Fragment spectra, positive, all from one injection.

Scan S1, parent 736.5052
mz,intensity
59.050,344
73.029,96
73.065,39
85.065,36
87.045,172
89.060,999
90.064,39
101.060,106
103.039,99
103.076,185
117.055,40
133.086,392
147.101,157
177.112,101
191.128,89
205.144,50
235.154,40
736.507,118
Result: By mass alone: 133.086 C6H13O3+, 103.076 C5H11O2+, 103.039 C4H7O3+, 101.060 C5H9O2+, 89.060 C4H9O2+, 87.045 C4H7O2+, 73.029 C3H5O2+. Possible markers: 133.086 (polyethylene glycol unit), 89.060 (polyethylene glycol unit). tR 108 s.

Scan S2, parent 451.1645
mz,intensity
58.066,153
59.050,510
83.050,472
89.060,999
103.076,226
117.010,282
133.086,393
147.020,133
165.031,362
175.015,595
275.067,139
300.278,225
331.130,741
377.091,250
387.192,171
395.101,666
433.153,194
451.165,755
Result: By mass alone: 133.086 C6H13O3+, 103.076 C5H11O2+, 89.060 C4H9O2+, 83.050 C5H7O+. Possible markers: 133.086 (polyethylene glycol unit), 89.060 (polyethylene glycol unit). tR 110 s.

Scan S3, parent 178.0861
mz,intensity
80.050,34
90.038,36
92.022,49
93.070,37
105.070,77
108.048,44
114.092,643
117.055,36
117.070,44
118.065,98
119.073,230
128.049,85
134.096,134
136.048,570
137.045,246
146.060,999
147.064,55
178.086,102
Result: Ion formula C10H12NO2+; adduct and structure open. tR 108 s.

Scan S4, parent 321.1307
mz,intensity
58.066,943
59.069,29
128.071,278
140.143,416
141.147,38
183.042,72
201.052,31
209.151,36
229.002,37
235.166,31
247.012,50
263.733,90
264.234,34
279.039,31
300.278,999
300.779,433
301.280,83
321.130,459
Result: Ion formula C12H26KO7+; adduct and structure open. This ion alone may not settle the call. Some main peaks are unassigned, so the spectrum may be mixed. tR 109 s.

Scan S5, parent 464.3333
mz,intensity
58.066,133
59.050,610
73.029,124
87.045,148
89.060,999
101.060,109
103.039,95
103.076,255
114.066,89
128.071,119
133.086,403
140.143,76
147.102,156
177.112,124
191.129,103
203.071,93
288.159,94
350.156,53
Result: By mass alone: 147.102 C7H15O3+, 133.086 C6H13O3+, 128.071 C6H10NO2+, 114.066 C4H8N3O+, 103.076 C5H11O2+, 103.039 C4H7O3+, 101.060 C5H9O2+, 89.060 C4H9O2+, 87.045 C4H7O2+, 73.029 C3H5O2+. Possible markers: 133.086 (polyethylene glycol unit), 89.060 (polyethylene glycol unit). tR 107 s.

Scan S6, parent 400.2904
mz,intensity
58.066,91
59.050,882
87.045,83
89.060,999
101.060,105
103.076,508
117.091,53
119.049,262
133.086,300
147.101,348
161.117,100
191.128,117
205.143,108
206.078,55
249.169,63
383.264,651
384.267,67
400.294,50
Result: Ion C18H42NO8+, likely [M+NH4]+ of C18H38O8; structure open. Likely class: Organooxygen compounds. Estimated probability 0.81. tR 110 s.
Peak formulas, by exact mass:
- 59.050 = C3H7O+
- 87.045 = C4H7O2+
- 89.060 = C4H9O2+
- 101.060 = C5H9O2+
- 103.076 = C5H11O2+
- 117.091 = C6H13O2+
- 119.049 = C8H7O+
- 133.086 = C6H13O3+
- 147.101 = C7H15O3+
- 161.117 = C8H17O3+
- 191.128 = C9H19O4+
- 205.143 = C10H21O4+
- 383.264 = C18H39O8+
- 400.294 = precursor

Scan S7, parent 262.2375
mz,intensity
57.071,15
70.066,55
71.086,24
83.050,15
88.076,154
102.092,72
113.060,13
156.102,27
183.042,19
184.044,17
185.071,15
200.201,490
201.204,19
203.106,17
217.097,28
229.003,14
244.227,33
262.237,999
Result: [M+H]+ of C14H31NO3; best candidate, uncertain: 2-[2-(2-hydroxyethoxy)ethyl-octylamino]ethanol, CCCCCCCCN(CCO)CCOCCO. Likely class: Organonitrogen compounds. Estimated probability 0.69. tR 113 s.
Possible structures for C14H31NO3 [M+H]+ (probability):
- 69% 2-[2-(2-hydroxyethoxy)ethyl-octylamino]ethanol, CCCCCCCCN(CCO)CCOCCO
- 31% something else
Peak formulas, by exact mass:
- 70.066 = C4H8N+
- 71.086 = C5H11+
- 88.076 = C4H10NO+
- 102.092 = C5H12NO+
- 200.201 = C12H26NO+
- 262.237 = precursor

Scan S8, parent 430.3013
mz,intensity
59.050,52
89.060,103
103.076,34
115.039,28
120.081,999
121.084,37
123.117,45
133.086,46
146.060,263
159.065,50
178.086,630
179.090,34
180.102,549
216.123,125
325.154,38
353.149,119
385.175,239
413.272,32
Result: Best ion formula, uncertain: C19H44NO9+. Likely class: Organooxygen compounds. A better scan would help confirm this. Estimated probability 0.79. tR 112 s.
Peak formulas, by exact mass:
- 59.050 = C3H7O+
- 89.060 = C4H9O2+
- 123.117 = C9H15+
- 133.086 = C6H13O3+
- 159.065 = C7H11O4+
- 178.086 = C10H12NO2+
- 180.102 = C10H14NO2+
- 216.123 = C10H18NO4+

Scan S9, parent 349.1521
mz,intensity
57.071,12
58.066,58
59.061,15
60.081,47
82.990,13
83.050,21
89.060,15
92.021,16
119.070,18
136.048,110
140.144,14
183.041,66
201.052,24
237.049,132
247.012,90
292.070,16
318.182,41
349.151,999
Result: By mass alone: 140.144 C9H18N+, 119.070 C5H11O3+, 89.060 C4H9O2+, 83.050 C5H7O+, 60.081 C3H10N+. tR 106 s.

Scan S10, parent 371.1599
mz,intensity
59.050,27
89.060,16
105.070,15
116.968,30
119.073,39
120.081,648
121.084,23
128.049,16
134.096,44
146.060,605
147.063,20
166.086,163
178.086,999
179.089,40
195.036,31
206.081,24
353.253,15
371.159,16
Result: Likely COC(=O)NC(Cc1ccccc1)C(=O)NC(Cc1ccccc1)C(=O)O or a close isomer (C20H22N2O5, [M+H]+). Likely class: Carboxylic acids and derivatives. Estimated probability 0.76. tR 111 s.
Possible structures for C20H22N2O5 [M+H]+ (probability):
- 76% COC(=O)NC(Cc1ccccc1)C(=O)NC(Cc1ccccc1)C(=O)O
- 24% something else
Peak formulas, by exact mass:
- 120.081 = C8H10N+
- 134.096 = C9H12N+
- 146.060 = C9H8NO+
- 166.086 = C9H12NO2+
- 178.086 = C10H12NO2+
- 371.159 = precursor

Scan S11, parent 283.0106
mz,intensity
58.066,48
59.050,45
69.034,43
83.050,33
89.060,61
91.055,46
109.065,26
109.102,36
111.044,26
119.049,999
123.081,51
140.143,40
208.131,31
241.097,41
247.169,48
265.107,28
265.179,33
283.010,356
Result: By mass alone: 89.060 C4H9O2+. tR 111 s.

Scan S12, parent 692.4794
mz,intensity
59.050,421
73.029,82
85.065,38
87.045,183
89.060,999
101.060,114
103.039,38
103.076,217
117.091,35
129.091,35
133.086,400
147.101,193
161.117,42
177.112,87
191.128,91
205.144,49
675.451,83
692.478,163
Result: Ion C32H70NO14+, likely [M+NH4]+ of C32H66O14; structure open. Likely class: Organooxygen compounds. Estimated probability 0.79. tR 110 s.
Peak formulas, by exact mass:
- 59.050 = C3H7O+
- 73.029 = C3H5O2+
- 87.045 = C4H7O2+
- 89.060 = C4H9O2+
- 101.060 = C5H9O2+
- 103.076 = C5H11O2+
- 133.086 = C6H13O3+
- 147.101 = C7H15O3+
- 177.112 = C8H17O4+
- 191.128 = C9H19O4+
- 205.144 = C10H21O4+
- 692.478 = precursor

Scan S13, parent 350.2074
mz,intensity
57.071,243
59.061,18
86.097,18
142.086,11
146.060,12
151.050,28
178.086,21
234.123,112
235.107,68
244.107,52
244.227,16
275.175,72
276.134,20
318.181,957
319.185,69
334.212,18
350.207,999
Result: Ion C18H28N3O4+, likely [M+H]+ of C18H27N3O4; structure open. tR 112 s.

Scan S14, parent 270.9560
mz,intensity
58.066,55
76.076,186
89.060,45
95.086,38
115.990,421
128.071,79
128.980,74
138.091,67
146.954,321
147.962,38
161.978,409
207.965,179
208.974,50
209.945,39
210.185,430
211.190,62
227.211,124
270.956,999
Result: Not annotated. tR 109 s.

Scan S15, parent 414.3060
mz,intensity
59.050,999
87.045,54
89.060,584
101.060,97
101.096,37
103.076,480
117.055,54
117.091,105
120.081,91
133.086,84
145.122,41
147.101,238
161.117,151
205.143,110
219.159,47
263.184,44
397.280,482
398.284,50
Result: Ion C19H44NO8+, likely [M+NH4]+ of C19H40O8; structure open. Likely class: Organooxygen compounds. Estimated probability 0.88. tR 111 s.
Possible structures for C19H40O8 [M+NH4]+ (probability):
- 23% CCCCOCCOCCOCCOCCOCCOCCOCCOC
- 77% something else
Peak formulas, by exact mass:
- 59.050 = C3H7O+
- 87.045 = C4H7O2+
- 89.060 = C4H9O2+
- 101.060 = C5H9O2+
- 103.076 = C5H11O2+
- 117.055 = C5H9O3+
- 117.091 = C6H13O2+
- 133.086 = C6H13O3+
- 145.122 = C8H17O2+
- 147.101 = C7H15O3+
- 161.117 = C8H17O3+
- 205.143 = C10H21O4+
- 397.280 = C19H41O8+

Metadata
Organism or sample type: Homo sapiens
Mass spectrometer: Q-Exactive MS
Study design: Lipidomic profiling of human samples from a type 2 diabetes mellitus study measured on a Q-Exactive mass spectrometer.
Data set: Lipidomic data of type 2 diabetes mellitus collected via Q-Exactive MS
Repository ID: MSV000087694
